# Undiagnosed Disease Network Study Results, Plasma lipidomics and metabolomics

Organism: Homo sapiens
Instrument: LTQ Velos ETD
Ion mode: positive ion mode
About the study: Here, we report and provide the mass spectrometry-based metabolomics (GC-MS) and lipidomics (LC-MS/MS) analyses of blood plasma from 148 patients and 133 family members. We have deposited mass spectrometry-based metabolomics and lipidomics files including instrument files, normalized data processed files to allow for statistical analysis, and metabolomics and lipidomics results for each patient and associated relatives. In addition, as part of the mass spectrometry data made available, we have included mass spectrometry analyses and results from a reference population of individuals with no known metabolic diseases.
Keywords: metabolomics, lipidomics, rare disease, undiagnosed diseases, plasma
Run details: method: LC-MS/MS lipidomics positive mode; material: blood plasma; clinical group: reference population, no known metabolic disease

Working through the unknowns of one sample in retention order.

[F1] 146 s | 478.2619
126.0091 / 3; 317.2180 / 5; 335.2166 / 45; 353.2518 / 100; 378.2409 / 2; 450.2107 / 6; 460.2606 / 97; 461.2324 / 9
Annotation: The ion is C26H40NO5S+. A better scan would help confirm this. Some main peaks are unassigned, so the spectrum may be mixed.

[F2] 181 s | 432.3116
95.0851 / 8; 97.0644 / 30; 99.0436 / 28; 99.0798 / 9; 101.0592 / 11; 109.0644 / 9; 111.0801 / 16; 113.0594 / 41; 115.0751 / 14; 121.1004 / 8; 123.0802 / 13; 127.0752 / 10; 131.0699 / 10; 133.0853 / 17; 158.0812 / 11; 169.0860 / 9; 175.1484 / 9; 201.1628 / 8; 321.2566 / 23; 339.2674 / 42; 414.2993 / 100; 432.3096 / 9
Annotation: Fragments with one fitting formula: 169.0860 C9H13O3+, 158.0812 C7H12NO3+, 133.0853 C6H13O3+, 131.0699 C6H11O3+, 127.0752 C7H11O2+, 123.0802 C8H11O+, 121.1004 C9H13+, 115.0751 C6H11O2+, 113.0594 C6H9O2+, 111.0801 C7H11O+, 109.0644 C7H9O+, 101.0592 C5H9O2+, 99.0436 C5H7O2+, 97.0644 C6H9O+, 95.0851 C7H11+. Possible markers: 133.0853 (polyethylene glycol unit). Formula: undetermined. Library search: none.

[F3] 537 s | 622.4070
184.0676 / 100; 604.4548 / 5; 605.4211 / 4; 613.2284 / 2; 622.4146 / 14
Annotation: Ion formula probably C31H61NO9P+.
